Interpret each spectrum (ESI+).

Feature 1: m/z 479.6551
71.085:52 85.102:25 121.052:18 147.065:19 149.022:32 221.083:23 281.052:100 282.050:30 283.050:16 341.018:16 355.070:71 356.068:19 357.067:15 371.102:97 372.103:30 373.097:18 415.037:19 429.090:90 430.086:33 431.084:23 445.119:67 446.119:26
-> Fragments with one fitting formula: 147.065 C6H11O4+. tR 771 s.

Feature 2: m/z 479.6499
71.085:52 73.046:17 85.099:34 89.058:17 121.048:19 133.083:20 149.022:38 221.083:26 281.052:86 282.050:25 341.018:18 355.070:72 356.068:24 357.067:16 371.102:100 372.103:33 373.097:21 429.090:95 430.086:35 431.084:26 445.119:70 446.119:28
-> No confident match or formula. tR 771 s.

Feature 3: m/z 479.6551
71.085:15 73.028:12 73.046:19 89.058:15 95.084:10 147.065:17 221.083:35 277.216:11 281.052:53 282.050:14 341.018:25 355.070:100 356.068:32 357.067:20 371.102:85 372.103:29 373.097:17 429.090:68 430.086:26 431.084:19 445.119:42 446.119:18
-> Fragments with one fitting formula: 147.065 C6H11O4+, 73.028 C3H5O2+. tR 771 s.

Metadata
Run type: blank
Method: in-house method, reversed-phase LC-HRMS
Keywords: Network
